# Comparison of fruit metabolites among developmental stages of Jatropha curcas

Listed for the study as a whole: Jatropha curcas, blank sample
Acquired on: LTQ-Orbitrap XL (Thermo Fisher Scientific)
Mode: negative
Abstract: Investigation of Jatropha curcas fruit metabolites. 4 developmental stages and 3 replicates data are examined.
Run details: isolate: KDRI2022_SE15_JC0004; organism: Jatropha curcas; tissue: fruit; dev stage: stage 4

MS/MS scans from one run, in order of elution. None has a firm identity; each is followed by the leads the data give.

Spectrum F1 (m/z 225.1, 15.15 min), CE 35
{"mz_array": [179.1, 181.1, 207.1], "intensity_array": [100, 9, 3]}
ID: Tentative composition C7H13O8-. Another ion of the same compound would help confirm this.

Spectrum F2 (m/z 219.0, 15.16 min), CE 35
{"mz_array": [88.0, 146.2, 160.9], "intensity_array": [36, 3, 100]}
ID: Tentative composition C8H5Cl2O3-. This scan alone may not settle the call.

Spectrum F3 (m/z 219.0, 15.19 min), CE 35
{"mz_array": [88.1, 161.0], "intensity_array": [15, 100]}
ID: Likely inorganic or metal-containing ion.

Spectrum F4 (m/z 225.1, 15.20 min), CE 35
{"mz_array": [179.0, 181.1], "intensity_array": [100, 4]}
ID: Tentative composition C7H13O8-. Another ion of the same compound would help confirm this.

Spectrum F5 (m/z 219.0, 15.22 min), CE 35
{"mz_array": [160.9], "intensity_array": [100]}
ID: Tentative composition C8H5Cl2O3-.

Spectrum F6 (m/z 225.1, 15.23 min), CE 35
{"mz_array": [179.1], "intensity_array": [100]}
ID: Tentative composition C7H13O8-. Another ion of the same compound would help confirm this.

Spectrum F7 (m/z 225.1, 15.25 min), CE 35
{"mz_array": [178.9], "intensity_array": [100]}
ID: Tentative composition C7H13O8-. Another ion of the same compound would help confirm this.

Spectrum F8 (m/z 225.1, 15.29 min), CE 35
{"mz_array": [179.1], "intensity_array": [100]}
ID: Tentative composition C7H13O8-. Another ion of the same compound would help confirm this.

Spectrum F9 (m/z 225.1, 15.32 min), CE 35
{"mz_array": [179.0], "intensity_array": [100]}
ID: Tentative composition C7H13O8-. Another ion of the same compound would help confirm this.

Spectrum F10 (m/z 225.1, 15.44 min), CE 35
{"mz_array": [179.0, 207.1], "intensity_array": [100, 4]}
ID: Tentative composition C7H13O8-.

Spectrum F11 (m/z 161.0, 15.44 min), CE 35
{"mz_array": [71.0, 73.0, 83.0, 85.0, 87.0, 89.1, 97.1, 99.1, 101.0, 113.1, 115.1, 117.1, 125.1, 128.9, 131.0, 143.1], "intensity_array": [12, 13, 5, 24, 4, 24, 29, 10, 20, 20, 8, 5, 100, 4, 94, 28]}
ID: Tentative composition C6H3Cl2O-. Possibly formed in the source.

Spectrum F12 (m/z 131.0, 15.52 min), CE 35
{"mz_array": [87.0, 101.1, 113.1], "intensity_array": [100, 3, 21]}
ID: Tentative composition C5H7O4-.
Ranked candidates for C5H8O4 [M-H]-: 18% 1,3-dihydroxycyclobutane-1-carboxylic acid, O=C(O)C1(O)CC(O)C1 | 10% 4-hydroxy-2-oxopentanoate, CC(O)CC(=O)C(=O)O | 3% 2,4-dihydroxypent-2-enoic acid, CC(O)C=C(O)C(=O)O | 69% none of these

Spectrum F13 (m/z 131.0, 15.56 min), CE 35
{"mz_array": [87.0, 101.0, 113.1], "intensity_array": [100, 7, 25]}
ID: Ion formula C5H7O4-; adduct and structure open. This scan alone may not settle the call.

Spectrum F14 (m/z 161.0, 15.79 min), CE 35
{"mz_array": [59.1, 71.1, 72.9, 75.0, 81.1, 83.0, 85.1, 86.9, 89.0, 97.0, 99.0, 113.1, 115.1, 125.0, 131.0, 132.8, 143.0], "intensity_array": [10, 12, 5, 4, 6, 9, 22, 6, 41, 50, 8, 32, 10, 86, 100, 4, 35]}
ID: Ion formula C6H3Cl2O-; adduct and structure open. Possibly formed in the source.

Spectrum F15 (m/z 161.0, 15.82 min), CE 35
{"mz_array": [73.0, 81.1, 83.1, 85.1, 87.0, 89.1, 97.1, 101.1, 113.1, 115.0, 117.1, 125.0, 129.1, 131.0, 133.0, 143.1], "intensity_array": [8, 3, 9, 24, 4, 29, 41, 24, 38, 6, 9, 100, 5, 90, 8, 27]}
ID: Tentative composition C6H3Cl2O-. Possibly formed in the source.

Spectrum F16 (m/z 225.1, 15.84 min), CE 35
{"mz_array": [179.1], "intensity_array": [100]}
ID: Tentative composition C7H13O8-.
